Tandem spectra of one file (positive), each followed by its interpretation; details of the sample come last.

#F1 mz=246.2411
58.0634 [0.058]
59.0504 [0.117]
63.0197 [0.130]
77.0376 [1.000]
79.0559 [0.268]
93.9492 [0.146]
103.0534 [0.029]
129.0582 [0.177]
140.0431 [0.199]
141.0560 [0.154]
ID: Tentative composition C14H32NO2+. A better scan would help confirm this. tR 1.7 min.

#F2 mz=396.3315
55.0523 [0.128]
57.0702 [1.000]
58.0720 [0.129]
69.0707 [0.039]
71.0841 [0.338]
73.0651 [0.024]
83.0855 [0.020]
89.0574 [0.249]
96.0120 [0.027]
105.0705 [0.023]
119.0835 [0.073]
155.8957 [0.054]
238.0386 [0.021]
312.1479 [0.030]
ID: Tentative composition C20H46NO6+. Estimated probability 0.68. tR 2.4 min.
Peak formulas, by exact mass: m/z 57.0702 C4H9+; m/z 71.0841 C5H11+; m/z 119.0835 C9H11+
Candidates for C20H42O6 [M+NH4]+, with the chance of each: 0.16 2-[2-[2-[2-(2-decoxyethoxy)ethoxy]ethoxy]ethoxy]ethanol, CCCCCCCCCCOCCOCCOCCOCCOCCO; 0.06 CCCCC(CC)CCCOCCOCCOCCOCCOCCO; 0.04 CCCCCCC(C)CCOCCOCCOCCOCCOCCO; 0.74 other

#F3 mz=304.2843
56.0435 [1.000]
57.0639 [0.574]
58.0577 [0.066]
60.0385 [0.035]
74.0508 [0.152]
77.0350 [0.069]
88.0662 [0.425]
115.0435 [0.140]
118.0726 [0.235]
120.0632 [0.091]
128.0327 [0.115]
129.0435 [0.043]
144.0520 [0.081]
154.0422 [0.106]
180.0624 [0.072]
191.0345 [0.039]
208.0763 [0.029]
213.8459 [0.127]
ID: Tentative composition C17H38NO3+. Another ion of the same compound would help confirm this. Some main peaks are unassigned, so the spectrum may be mixed. tR 2.1 min.

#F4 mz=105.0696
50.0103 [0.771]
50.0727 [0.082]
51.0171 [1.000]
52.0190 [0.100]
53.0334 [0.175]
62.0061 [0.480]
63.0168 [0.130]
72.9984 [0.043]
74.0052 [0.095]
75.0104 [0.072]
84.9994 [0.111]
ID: Composition C8H9+; not identified further. Some main peaks are unassigned, so the spectrum may be mixed. tR 2.0 min.

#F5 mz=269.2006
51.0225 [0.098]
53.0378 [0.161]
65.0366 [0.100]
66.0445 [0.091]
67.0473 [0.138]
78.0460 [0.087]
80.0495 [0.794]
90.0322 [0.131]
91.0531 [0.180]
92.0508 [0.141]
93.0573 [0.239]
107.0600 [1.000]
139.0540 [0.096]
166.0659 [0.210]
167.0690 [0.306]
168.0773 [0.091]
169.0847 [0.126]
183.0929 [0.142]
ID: Likely 6PPD, CC(C)CC(C)Nc1ccc(Nc2ccccc2)cc1 (C18H24N2, [M+H]+). Estimated probability 0.86. tR 1.9 min.
Peak formulas, by exact mass: m/z 51.0225 C4H3+; m/z 53.0378 C4H5+; m/z 80.0495 C5H6N+; m/z 90.0322 C6H4N+; m/z 91.0531 C7H7+; m/z 92.0508 C6H6N+; m/z 107.0600 C6H7N2+; m/z 139.0540 C11H7+; m/z 183.0929 C12H11N2+
Candidates for C18H24N2 [M+H]+, with the chance of each: 0.86 6PPD, CC(C)CC(C)Nc1ccc(Nc2ccccc2)cc1; 0.04 4-N-hexan-2-yl-1-N-phenylbenzene-1,4-diamine, CCCCC(C)Nc1ccc(Nc2ccccc2)cc1; 0.10 other

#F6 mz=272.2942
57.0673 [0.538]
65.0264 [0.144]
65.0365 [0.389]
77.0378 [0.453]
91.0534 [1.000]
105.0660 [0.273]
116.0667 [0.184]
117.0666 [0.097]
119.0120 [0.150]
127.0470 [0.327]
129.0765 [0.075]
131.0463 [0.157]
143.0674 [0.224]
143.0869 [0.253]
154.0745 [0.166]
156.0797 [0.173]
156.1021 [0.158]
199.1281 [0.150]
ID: Tentative composition C17H38NO+. A better scan would help confirm this. Some main peaks are unassigned, so the spectrum may be mixed. tR 2.3 min.

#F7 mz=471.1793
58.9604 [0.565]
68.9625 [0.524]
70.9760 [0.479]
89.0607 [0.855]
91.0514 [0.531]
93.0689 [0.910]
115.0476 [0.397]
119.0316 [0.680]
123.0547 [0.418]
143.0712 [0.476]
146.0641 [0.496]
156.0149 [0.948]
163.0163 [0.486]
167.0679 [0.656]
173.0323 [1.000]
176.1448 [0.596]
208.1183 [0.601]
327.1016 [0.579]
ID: Fragments with one fitting formula: 89.0607 C4H9O2+. Commonly read as 89.0607 (polyethylene glycol unit), though other structures fit. No confident formula. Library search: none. tR 1.7 min.

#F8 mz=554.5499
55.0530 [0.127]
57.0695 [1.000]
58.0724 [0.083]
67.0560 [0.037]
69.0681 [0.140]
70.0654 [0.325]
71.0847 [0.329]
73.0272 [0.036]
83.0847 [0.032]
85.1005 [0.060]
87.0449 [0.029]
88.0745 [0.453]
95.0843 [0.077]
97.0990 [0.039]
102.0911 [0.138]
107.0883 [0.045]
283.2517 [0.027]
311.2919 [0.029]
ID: Tentative composition C35H72NO3+. Estimated probability 0.88. tR 2.5 min.
Peak formulas, by exact mass: m/z 55.0530 C4H7+; m/z 57.0695 C4H9+; m/z 69.0681 C5H9+; m/z 71.0847 C5H11+; m/z 85.1005 C6H13+; m/z 95.0843 C7H11+

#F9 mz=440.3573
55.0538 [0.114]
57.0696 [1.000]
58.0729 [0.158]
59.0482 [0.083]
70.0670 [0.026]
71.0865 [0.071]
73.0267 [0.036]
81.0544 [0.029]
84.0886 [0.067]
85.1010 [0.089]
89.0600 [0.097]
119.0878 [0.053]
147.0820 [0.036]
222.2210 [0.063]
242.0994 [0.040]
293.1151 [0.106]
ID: Likely formula C22H46O7 ([M+NH4]+, ion C22H50NO7+). Likely class: Organooxygen compounds. Estimated probability 0.81. tR 2.4 min.
Peak formulas, by exact mass: m/z 55.0538 C4H7+; m/z 57.0696 C4H9+; m/z 59.0482 C3H7O+; m/z 71.0865 C5H11+; m/z 85.1010 C6H13+; m/z 89.0600 C4H9O2+; m/z 222.2210 C15H28N+
Candidates for C22H46O7 [M+NH4]+, with the chance of each: 0.50 CCCCCCCCCCOCCOCCOCCOCCOCCOCCO; 0.50 other

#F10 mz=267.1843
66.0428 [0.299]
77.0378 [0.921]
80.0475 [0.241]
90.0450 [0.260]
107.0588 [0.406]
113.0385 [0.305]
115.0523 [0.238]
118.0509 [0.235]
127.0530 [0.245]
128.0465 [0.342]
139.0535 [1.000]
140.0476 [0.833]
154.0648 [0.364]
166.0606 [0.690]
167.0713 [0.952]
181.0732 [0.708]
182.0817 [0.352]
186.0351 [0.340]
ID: Likely calcium adduct ion: CaC14H29NO+. Estimated probability 0.55. tR 1.8 min.

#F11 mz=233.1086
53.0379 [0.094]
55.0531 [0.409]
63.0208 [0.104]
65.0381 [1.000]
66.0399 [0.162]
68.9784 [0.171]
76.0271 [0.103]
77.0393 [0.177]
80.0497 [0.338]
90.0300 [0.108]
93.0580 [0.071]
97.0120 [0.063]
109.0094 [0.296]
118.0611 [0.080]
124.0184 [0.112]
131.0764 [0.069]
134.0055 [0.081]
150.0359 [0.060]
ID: Tentative composition C13H17N2S+. Estimated probability 0.67. tR 1.8 min.
Peak formulas, by exact mass: m/z 53.0379 C4H5+; m/z 55.0531 C4H7+; m/z 65.0381 C5H5+; m/z 68.9784 C3HS+; m/z 77.0393 C6H5+; m/z 80.0497 C5H6N+; m/z 97.0120 C5H5S+; m/z 109.0094 C6H5S+; m/z 134.0055 C7H4NS+; m/z 150.0359 C8H8NS+
Candidates for C13H16N2S [M+H]+, with the chance of each: 0.33 N-Cyclohexyl-1,3-benzothiazol-2-amine, c1ccc2sc(NC3CCCCC3)nc2c1; 0.67 other

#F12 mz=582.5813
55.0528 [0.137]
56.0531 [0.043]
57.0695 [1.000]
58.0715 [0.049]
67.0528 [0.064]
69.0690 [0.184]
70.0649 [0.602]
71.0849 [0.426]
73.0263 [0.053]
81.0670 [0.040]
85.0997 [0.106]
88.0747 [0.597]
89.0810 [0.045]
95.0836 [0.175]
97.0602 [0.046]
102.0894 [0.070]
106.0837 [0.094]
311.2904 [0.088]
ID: Candidate ion formulas, none certain: C37H76NO3+, score 0.78. If right, neutral C37H75NO3, [M+H]+. If C37H76NO3+: fragment formulas: 311.2904 C20H39O2+, 102.0894 C5H12NO+, 95.0836 C7H11+, 88.0747 C4H10NO+, 85.0997 C6H13+, 71.0849 C5H11+, 70.0649 C4H8N+, 69.0690 C5H9+, 67.0528 C5H7+, 57.0695 C4H9+, 55.0528 C4H7+. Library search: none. tR 2.6 min.

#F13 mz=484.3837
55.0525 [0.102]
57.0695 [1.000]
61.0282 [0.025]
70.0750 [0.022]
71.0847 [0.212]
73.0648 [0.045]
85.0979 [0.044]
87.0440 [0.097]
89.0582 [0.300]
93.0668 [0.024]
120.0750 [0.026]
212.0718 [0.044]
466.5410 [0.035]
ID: Tentatively CCCCCCCCCCOCCOCCOCCOCCOCCOCCOCCO or a related isomer (C24H50O8, [M+NH4]+). Likely class: Organooxygen compounds. Estimated probability 0.50. tR 2.4 min.
Peak formulas, by exact mass: m/z 55.0525 C4H7+; m/z 57.0695 C4H9+; m/z 71.0847 C5H11+; m/z 73.0648 C4H9O+; m/z 87.0440 C4H7O2+; m/z 89.0582 C4H9O2+
Candidates for C24H50O8 [M+NH4]+, with the chance of each: 0.50 CCCCCCCCCCOCCOCCOCCOCCOCCOCCOCCO; 0.05 CC(C)CCCCCCCOCCOCCOCCOCCOCCOCCOCCO; 0.04 CCCCCCCCOCCOCCOCCOCCOCCOCCOCCOCC; 0.41 other

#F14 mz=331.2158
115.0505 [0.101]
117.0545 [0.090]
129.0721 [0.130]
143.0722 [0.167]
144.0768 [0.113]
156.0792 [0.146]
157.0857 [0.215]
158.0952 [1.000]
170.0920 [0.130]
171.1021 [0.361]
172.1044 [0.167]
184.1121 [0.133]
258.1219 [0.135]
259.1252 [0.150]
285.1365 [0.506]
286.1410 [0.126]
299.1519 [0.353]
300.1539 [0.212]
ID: Tentative composition C23H27N2+. A better scan would help confirm this. Some main peaks are unassigned, so the spectrum may be mixed. tR 1.8 min.

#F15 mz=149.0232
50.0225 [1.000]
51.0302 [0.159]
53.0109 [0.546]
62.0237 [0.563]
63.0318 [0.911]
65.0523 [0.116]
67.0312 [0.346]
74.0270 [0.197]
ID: Tentative composition C8H5O3+. Some main peaks are unassigned, so the spectrum may be mixed. tR 2.6 min.

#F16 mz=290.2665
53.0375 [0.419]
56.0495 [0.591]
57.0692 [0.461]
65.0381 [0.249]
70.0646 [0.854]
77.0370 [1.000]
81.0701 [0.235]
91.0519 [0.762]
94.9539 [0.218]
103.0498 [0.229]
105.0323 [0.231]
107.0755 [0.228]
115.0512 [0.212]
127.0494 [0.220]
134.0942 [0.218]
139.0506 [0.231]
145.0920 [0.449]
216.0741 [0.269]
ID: Composition C16H36NO3+; not identified further. A better scan would help confirm this. tR 1.7 min.

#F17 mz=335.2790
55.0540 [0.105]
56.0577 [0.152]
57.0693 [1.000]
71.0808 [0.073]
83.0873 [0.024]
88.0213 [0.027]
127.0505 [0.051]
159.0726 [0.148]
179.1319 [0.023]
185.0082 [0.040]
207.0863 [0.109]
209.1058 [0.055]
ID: Likely formula C18H38O5 ([M+H]+, ion C18H39O5+). Likely class: Organooxygen compounds. A better scan would help confirm this. Estimated probability 0.92. tR 2.4 min.
Peak formulas, by exact mass: m/z 55.0540 C4H7+; m/z 57.0693 C4H9+
Candidates for C18H38O5 [M+H]+, with the chance of each: 0.42 2-[2-[2-(2-decoxyethoxy)ethoxy]ethoxy]ethanol, CCCCCCCCCCOCCOCCOCCOCCO; 0.05 2-[2-[2-[2-(3-methylnonoxy)ethoxy]ethoxy]ethoxy]ethanol, CCCCCCC(C)CCOCCOCCOCCOCCO; 0.53 other

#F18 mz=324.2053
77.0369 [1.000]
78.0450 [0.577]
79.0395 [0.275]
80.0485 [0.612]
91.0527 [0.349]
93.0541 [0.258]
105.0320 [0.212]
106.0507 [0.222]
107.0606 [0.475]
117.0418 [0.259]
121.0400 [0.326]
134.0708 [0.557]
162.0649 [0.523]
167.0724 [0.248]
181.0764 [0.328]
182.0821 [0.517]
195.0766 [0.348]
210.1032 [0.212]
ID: Likely formula C20H25N3O ([M+H]+, ion C20H26N3O+). A better scan would help confirm this. Estimated probability 0.72. tR 1.7 min.
Peak formulas, by exact mass: m/z 77.0369 C6H5+; m/z 80.0485 C5H6N+; m/z 91.0527 C7H7+; m/z 107.0606 C6H7N2+; m/z 121.0400 C6H5N2O+; m/z 134.0708 C7H8N3+; m/z 162.0649 C8H8N3O+; m/z 181.0764 C12H9N2+

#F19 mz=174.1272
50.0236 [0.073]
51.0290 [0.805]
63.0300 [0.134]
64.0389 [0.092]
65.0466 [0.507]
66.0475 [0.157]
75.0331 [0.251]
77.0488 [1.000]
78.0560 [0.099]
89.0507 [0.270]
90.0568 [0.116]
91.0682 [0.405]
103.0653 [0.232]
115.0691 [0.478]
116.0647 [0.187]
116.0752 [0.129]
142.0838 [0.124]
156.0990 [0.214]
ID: Composition C12H16N+; not identified further. A better scan would help confirm this. Some main peaks are unassigned, so the spectrum may be mixed. tR 2.5 min.

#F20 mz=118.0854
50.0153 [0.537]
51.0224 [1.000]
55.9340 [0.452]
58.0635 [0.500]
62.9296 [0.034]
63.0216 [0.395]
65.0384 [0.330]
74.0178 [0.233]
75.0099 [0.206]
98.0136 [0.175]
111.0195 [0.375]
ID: Tentative composition C5H12NO2+. Estimated probability 0.67. tR 1.8 min.
Peak formulas, by exact mass: m/z 51.0224 C4H3+; m/z 58.0635 C3H8N+; m/z 65.0384 C5H5+

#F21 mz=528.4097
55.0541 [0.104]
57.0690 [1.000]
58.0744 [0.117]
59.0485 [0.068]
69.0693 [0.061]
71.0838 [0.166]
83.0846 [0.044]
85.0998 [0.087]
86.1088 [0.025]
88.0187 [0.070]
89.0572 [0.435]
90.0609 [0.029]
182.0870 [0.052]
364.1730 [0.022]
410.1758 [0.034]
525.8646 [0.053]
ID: Tentatively CCCCCCCCCCOCCOCCOCCOCCOCCOCCOCCOCCO or a related isomer (C26H54O9, [M+NH4]+). Likely class: Organooxygen compounds. Estimated probability 0.61. tR 2.4 min.
Peak formulas, by exact mass: m/z 55.0541 C4H7+; m/z 57.0690 C4H9+; m/z 59.0485 C3H7O+; m/z 69.0693 C5H9+; m/z 71.0838 C5H11+; m/z 83.0846 C6H11+; m/z 85.0998 C6H13+
Candidates for C26H54O9 [M+NH4]+, with the chance of each: 0.61 CCCCCCCCCCOCCOCCOCCOCCOCCOCCOCCOCCO; 0.39 other

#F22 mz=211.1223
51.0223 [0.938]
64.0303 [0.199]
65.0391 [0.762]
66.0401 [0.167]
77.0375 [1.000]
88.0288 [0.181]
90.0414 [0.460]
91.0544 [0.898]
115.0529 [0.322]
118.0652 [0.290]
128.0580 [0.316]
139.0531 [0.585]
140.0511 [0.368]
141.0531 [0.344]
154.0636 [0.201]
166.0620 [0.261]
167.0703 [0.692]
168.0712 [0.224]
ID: Likely formula C14H14N2 ([M+H]+, ion C14H15N2+). Estimated probability 0.87. tR 1.9 min.
Peak formulas, by exact mass: m/z 51.0223 C4H3+; m/z 65.0391 C5H5+; m/z 77.0375 C6H5+; m/z 91.0544 C7H7+; m/z 115.0529 C9H7+; m/z 118.0652 C8H8N+; m/z 139.0531 C11H7+; m/z 154.0636 C11H8N+
Candidates for C14H14N2 [M+H]+, with the chance of each: 0.07 N,N-diphenylaziridin-1-amine, c1ccc(N(c2ccccc2)N2CC2)cc1; 0.05 2-ethenyl-1,1-diphenylhydrazine, C=CNN(c1ccccc1)c1ccccc1; 0.88 other

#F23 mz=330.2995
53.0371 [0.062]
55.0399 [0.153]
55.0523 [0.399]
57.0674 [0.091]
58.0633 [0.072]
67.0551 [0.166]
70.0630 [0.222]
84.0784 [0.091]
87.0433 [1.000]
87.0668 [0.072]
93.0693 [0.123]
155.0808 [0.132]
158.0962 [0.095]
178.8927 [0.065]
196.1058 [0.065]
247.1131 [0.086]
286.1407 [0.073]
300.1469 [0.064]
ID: Composition C19H40NO3+; not identified further. A better scan would help confirm this. Estimated probability 0.95. tR 2.3 min.
Peak formulas, by exact mass: m/z 53.0371 C4H5+; m/z 58.0633 C3H8N+; m/z 67.0551 C5H7+; m/z 87.0433 C4H7O2+; m/z 93.0693 C7H9+

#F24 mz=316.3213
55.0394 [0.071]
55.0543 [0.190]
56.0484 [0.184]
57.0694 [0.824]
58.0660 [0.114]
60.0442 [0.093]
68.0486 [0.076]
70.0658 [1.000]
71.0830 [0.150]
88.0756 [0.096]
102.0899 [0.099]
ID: Tentatively 2-[2-hydroxyethyl(pentadecyl)amino]ethanol, CCCCCCCCCCCCCCCN(CCO)CCO or a related isomer (C19H41NO2, [M+H]+). Estimated probability 0.55. tR 2.4 min.
Peak formulas, by exact mass: m/z 55.0543 C4H7+; m/z 56.0484 C3H6N+; m/z 57.0694 C4H9+; m/z 58.0660 C3H8N+; m/z 60.0442 C2H6NO+; m/z 68.0486 C4H6N+; m/z 70.0658 C4H8N+; m/z 88.0756 C4H10NO+; m/z 102.0899 C5H12NO+
Candidates for C19H41NO2 [M+H]+, with the chance of each: 0.55 2-[2-hydroxyethyl(pentadecyl)amino]ethanol, CCCCCCCCCCCCCCCN(CCO)CCO; 0.45 other

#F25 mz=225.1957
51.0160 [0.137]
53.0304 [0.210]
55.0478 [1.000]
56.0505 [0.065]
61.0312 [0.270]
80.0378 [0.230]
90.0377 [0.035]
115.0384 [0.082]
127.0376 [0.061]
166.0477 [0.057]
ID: Composition C13H25N2O+; not identified further. A better scan would help confirm this. Some main peaks are unassigned, so the spectrum may be mixed. tR 2.0 min.

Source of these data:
Organism or sample type: Antarctic bacteria
Instrument: Agilent QTOF
Preparation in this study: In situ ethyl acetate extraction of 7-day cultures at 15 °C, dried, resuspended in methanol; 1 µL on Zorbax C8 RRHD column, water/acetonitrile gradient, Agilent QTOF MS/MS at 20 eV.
Medium: ES
Data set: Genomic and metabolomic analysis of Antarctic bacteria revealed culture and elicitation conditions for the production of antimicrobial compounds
